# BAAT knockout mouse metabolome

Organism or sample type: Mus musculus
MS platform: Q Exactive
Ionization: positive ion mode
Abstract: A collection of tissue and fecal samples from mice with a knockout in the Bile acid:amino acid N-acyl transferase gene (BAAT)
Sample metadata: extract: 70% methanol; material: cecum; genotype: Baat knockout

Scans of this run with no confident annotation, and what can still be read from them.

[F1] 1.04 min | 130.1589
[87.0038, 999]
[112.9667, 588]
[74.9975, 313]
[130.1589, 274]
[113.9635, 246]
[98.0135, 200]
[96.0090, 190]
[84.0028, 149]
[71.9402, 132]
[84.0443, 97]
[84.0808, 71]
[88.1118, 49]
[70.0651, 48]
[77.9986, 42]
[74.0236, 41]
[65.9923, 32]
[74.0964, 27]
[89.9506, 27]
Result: Tentative composition C8H20N+. This scan alone may not settle the call. Some main peaks are unassigned, so the spectrum may be mixed.

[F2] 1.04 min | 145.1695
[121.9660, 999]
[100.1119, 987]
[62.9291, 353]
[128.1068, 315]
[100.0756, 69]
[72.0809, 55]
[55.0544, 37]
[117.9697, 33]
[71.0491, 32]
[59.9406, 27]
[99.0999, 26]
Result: Tentative composition C8H21N2+. Some main peaks are unassigned, so the spectrum may be mixed.

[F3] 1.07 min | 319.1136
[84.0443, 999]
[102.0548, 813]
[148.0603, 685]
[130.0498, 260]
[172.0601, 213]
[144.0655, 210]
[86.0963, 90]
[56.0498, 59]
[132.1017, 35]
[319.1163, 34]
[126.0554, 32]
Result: [M+H]+ of C12H18N2O8; a weak lead is CC(=O)NC(CCC(=O)O)C(=O)NC(CCC(=O)O)C(=O)O or something close to it.
Structure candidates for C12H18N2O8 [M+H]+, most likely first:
68% CC(=O)NC(CCC(=O)O)C(=O)NC(CCC(=O)O)C(=O)O
32% other
Annotated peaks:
319.1163 precursor
172.0601 C7H10NO4+
148.0603 C5H10NO4+
144.0655 C6H10NO3+
130.0498 C5H8NO3+
102.0548 C4H8NO2+
86.0963 C5H12N+
84.0443 C4H6NO+
56.0498 C3H6N+

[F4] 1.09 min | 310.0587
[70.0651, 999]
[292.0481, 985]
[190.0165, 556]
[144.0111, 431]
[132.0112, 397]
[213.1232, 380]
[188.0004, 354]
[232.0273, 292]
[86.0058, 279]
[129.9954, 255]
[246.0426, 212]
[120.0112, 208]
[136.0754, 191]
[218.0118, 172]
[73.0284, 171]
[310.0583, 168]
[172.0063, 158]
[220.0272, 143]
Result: Likely formula C10H15NO8S ([M+H]+, ion C10H16NO8S+). This scan alone may not settle the call.
Annotated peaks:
310.0583 precursor
292.0481 C10H14NO7S+ (H2O lost)
246.0426 C9H12NO5S+ (CH2O2 + H2O lost)
232.0273 C8H10NO5S+ (C2H6O3 lost)
220.0272 C7H10NO5S+ (C3H6O3 lost)
218.0118 C7H8NO5S+ (C3H8O3 lost)
190.0165 C6H8NO4S+
188.0004 C6H6NO4S+
172.0063 C6H6NO3S+
144.0111 C5H6NO2S+
136.0754 C8H10NO+
132.0112 C4H6NO2S+
129.9954 C4H4NO2S+
120.0112 C3H6NO2S+
86.0058 C3H4NS+
73.0284 C3H5O2+
70.0651 C4H8N+

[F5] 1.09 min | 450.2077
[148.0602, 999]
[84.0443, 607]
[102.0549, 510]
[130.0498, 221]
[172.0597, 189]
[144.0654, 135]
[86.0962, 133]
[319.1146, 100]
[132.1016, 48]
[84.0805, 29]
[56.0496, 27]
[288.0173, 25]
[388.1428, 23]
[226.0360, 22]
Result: Tentative composition C18H32N3O10+. Another ion of the same compound would help confirm this.
Annotated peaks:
319.1146 C12H19N2O8+
172.0597 C7H10NO4+
148.0602 C5H10NO4+
144.0654 C6H10NO3+
132.1016 C6H14NO2+
130.0498 C5H8NO3+
102.0549 C4H8NO2+
86.0962 C5H12N+
84.0443 C4H6NO+

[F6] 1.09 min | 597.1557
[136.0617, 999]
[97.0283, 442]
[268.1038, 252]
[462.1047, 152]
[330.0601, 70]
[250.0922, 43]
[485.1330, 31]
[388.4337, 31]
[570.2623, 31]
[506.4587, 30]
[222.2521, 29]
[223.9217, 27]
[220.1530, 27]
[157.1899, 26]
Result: [M+H]+ of C20H25N10O10P; a weak lead is Nc1ncnc2c1ncn2C1OC(COP(=O)(O)OC2C(CO)OC(n3cnc4c(N)ncnc43)C2O)C(O)C1O or something close to it.
Structure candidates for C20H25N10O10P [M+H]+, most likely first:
32% Nc1ncnc2c1ncn2C1OC(COP(=O)(O)OC2C(CO)OC(n3cnc4c(N)ncnc43)C2O)C(O)C1O
10% Nc1ncnc2c1ncn2C1OC(COP(=O)(O)OC2C(O)C(CO)OC2n2cnc3c(N)ncnc32)C(O)C1O
4% Nc1ncnc2c1ncn2C1OC(COP(=O)(O)OCC2OC(n3cnc4c(N)ncnc43)C(O)C2O)C(O)C1O
4% COC1OC(n2cnc3c(N)ncnc32)C(O)C1OP(=O)(O)OCC1OC(n2cnc3c(N)ncnc32)C(O)C1O
50% other
Annotated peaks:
136.0617 C5H6N5+
97.0283 C5H5O2+

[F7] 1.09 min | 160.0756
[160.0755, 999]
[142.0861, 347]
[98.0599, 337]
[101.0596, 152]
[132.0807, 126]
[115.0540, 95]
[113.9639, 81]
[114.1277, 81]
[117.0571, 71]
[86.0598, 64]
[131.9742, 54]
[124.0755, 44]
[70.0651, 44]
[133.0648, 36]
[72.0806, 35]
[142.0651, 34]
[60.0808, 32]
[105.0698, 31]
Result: Ion formula C10H10NO+; adduct and structure open.

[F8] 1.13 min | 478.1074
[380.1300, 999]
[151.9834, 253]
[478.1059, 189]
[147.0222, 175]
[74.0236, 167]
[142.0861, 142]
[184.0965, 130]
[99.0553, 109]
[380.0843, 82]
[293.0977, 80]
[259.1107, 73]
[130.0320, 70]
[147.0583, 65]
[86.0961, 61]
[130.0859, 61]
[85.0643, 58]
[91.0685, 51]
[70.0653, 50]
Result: Mass differences fit H3PO4 to 380.1300. Fragments with one fitting formula: 142.0861 C7H12NO2+, 130.0859 C6H12NO2+, 99.0553 C4H7N2O+, 86.0961 C5H12N+, 74.0236 C2H4NO2+, 70.0653 C4H8N+.

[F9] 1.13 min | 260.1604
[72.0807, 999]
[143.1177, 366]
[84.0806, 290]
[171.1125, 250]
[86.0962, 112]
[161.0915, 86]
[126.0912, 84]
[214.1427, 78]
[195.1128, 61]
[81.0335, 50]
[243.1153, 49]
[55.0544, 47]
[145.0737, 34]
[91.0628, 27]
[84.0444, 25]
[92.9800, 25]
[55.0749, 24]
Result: [M+H]+ of C11H21N3O4; a weak lead is Val-Ala-Ala, CC(NC(=O)C(C)NC(=O)C(N)C(C)C)C(=O)O or something close to it.
Structure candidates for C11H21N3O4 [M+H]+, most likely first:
69% Val-Ala-Ala, CC(NC(=O)C(C)NC(=O)C(N)C(C)C)C(=O)O
31% other
Annotated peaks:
195.1128 C10H15N2O2+ (CH7NO2 lost)
171.1125 C8H15N2O2+ (C3H7NO2 lost)
161.0915 C6H13N2O3+ (C5H9NO lost)
143.1177 C7H15N2O+
126.0912 C7H12NO+
86.0962 C5H12N+
84.0806 C5H10N+
81.0335 C5H5O+
72.0807 C4H10N+
55.0544 C4H7+

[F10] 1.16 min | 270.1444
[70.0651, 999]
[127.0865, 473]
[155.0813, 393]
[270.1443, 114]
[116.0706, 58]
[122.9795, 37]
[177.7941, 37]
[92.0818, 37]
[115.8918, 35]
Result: Likely Gly-Pro-Pro, NCC(=O)N1CCCC1C(=O)N1CCCC1C(=O)O or a close isomer (C12H19N3O4, [M+H]+).
Structure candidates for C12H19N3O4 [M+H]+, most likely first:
81% Gly-Pro-Pro, NCC(=O)N1CCCC1C(=O)N1CCCC1C(=O)O
19% other
Annotated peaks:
270.1443 precursor
155.0813 C7H11N2O2+
127.0865 C6H11N2O+
116.0706 C5H10NO2+
70.0651 C4H8N+

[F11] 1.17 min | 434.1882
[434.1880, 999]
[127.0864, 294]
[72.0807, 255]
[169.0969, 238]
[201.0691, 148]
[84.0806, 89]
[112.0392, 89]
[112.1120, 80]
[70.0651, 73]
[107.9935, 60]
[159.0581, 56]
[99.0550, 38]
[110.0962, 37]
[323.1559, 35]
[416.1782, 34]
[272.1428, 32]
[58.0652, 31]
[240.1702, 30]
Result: Likely formula C17H31N5O4S2 ([M+H]+, ion C17H32N5O4S2+).
Annotated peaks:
434.1880 precursor
416.1782 C17H30N5O3S2+ (H2O lost)
323.1559 C12H27N4O2S2+
272.1428 C12H22N3O2S+
240.1702 C12H22N3O2+
169.0969 C8H13N2O2+
159.0581 C6H11N2OS+
127.0864 C6H11N2O+
112.1120 C7H14N+
112.0392 C5H6NO2+
110.0962 C7H12N+
107.9935 C2H6NS2+
99.0550 C4H7N2O+
84.0806 C5H10N+
72.0807 C4H10N+
70.0651 C4H8N+
58.0652 C3H8N+

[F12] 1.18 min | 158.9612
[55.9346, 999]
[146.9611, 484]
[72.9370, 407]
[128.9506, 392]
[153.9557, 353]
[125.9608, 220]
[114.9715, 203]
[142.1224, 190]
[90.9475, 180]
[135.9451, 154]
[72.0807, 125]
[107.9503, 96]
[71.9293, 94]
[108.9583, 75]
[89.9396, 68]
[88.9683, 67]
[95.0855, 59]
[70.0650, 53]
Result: Reads as inorganic or metal-containing ion.

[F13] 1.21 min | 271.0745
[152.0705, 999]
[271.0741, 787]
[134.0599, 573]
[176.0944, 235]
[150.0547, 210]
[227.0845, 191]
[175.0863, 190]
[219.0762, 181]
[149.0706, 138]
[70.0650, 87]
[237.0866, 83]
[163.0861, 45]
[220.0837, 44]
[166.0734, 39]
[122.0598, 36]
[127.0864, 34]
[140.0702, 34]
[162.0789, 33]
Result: [M+H]+ of C11H14N2O4S; best candidate, uncertain: Cc1ncc(CO)c(C2NC(C(=O)O)CS2)c1O.
Structure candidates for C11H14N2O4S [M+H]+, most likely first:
56% Cc1ncc(CO)c(C2NC(C(=O)O)CS2)c1O
7% Cc1ncc(CO)c(C=NC(CS)C(=O)O)c1O (in silico)
37% other
Annotated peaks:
271.0741 precursor
237.0866 C11H13N2O4+ (H2S lost)
227.0845 C10H15N2O2S+ (CO2 lost)
219.0762 C11H11N2O3+ (H4OS lost)
176.0944 C10H12N2O+•
175.0863 C10H11N2O+ (CH4O3S lost)
163.0861 C9H11N2O+
152.0705 C8H10NO2+
150.0547 C8H8NO2+
149.0706 C8H9N2O+
134.0599 C8H8NO+
70.0650 C4H8N+

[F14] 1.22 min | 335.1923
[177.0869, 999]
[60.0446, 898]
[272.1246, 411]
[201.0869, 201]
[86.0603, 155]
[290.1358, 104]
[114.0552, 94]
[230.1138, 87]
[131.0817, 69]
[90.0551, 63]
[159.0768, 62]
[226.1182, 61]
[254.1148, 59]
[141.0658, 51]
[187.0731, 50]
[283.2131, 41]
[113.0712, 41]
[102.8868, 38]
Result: Likely formula C13H23N3O6 ([M+NH4]+, ion C13H27N4O6+).
Annotated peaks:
272.1246 C11H18N3O5+ (C2H9NO lost)
230.1138 C9H16N3O4+
226.1182 C10H16N3O3+
201.0869 C8H13N2O4+
177.0869 C6H13N2O4+
159.0768 C6H11N2O3+
141.0658 C6H9N2O2+
131.0817 C5H11N2O2+
114.0552 C5H8NO2+
113.0712 C5H9N2O+
90.0551 C3H8NO2+
86.0603 C4H8NO+
60.0446 C2H6NO+

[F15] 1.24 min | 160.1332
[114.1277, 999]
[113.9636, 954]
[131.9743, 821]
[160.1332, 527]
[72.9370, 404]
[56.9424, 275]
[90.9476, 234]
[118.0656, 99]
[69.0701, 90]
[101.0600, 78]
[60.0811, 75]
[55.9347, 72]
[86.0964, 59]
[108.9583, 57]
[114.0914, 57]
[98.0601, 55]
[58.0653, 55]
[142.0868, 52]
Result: Ion formula C8H18NO2+; adduct and structure open. Some main peaks are unassigned, so the spectrum may be mixed.

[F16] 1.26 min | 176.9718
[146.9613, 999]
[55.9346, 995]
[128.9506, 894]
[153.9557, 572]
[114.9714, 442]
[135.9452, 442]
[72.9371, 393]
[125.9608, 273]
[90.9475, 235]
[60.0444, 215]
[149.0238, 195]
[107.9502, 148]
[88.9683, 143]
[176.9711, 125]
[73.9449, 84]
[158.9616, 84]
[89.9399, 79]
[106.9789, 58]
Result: Reads as inorganic or metal-containing ion.

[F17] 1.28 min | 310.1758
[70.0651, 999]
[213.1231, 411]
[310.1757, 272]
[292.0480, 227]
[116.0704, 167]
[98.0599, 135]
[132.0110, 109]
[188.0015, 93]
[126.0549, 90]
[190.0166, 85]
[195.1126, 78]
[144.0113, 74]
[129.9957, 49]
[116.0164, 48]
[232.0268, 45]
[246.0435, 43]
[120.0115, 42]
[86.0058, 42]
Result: Likely Pro-Pro-Pro, O=C(O)C1CCCN1C(=O)C1CCCN1C(=O)C1CCCN1 or a close isomer (C15H23N3O4, [M+H]+).
Structure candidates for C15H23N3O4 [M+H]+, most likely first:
75% Pro-Pro-Pro, O=C(O)C1CCCN1C(=O)C1CCCN1C(=O)C1CCCN1
25% other
Annotated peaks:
310.1757 precursor
213.1231 C10H17N2O3+ (C5H7NO lost)
195.1126 C10H15N2O2+
126.0549 C6H8NO2+
116.0704 C5H10NO2+
98.0599 C5H8NO+
70.0651 C4H8N+

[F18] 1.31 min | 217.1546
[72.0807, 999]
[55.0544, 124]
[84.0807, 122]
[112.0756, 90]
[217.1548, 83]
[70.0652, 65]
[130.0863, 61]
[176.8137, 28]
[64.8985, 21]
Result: Likely formula C10H20N2O3 ([M+H]+, ion C10H21N2O3+).
Structure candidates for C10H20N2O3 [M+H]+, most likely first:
25% Valylvaline, CC(C)C(N)C(=O)NC(C(=O)O)C(C)C
75% other
Annotated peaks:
217.1548 precursor
130.0863 C6H12NO2+ (C4H9NO lost)
112.0756 C6H10NO+
84.0807 C5H10N+
72.0807 C4H10N+
70.0652 C4H8N+
55.0544 C4H7+

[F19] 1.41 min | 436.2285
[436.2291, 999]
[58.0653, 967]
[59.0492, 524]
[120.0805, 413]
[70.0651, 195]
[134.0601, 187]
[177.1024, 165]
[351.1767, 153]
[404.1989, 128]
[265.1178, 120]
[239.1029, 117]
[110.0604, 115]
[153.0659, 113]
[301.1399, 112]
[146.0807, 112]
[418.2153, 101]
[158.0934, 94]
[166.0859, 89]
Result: Likely formula C19H29N7O5 ([M+H]+, ion C19H30N7O5+). This scan alone may not settle the call.
Annotated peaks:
436.2291 precursor
351.1767 C15H23N6O4+ (C4H7NO lost)
301.1399 C14H17N6O2+
265.1178 C13H17N2O4+
177.1024 C10H13N2O+
166.0859 C9H12NO2+
153.0659 C7H9N2O2+
146.0807 C6H12NO3+
134.0601 C8H8NO+
120.0805 C8H10N+
110.0604 C6H8NO+
70.0651 C4H8N+
59.0492 C3H7O+
58.0653 C3H8N+

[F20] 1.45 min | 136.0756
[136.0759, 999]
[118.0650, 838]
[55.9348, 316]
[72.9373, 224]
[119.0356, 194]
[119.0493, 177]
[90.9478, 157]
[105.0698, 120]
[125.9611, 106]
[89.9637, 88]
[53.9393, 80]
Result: Ion formula C8H10NO+; adduct and structure open. Possibly formed in the source.

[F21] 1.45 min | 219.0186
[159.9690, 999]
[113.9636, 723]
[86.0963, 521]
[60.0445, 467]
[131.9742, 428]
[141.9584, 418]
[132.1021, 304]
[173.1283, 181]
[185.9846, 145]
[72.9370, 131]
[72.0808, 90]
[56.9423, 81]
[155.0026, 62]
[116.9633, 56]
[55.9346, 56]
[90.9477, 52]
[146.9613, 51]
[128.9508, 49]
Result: Reads as inorganic or metal-containing ion. This scan alone may not settle the call.

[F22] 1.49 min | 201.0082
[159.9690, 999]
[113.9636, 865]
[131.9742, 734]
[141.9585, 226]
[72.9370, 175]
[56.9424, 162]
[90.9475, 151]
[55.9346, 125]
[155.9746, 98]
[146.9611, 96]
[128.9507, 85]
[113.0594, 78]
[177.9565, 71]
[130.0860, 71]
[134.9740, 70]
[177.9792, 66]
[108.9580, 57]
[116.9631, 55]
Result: Reads as inorganic or metal-containing ion.

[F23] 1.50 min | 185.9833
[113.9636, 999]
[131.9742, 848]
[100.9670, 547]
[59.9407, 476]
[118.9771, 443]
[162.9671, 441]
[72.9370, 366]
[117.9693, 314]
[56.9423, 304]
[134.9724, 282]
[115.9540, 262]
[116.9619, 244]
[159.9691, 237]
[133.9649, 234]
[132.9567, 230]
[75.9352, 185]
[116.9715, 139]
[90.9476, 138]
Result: Reads as inorganic or metal-containing ion.

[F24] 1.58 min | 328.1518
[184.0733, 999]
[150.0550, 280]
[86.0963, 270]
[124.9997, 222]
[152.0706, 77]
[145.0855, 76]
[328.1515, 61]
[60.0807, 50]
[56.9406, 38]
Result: Likely formula C12H26NO7P ([M+H]+, ion C12H27NO7P+).
Annotated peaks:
328.1515 precursor
184.0733 C5H15NO4P+
152.0706 C8H10NO2+
150.0550 C8H8NO2+
145.0855 C7H13O3+
124.9997 C2H6O4P+
86.0963 C5H12N+
60.0807 C3H10N+

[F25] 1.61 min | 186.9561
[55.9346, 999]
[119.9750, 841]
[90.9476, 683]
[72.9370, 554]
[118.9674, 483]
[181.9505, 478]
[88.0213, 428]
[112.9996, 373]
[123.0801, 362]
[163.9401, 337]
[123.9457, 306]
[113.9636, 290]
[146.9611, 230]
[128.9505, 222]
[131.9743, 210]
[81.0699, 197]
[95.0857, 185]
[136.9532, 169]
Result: Reads as inorganic or metal-containing ion.
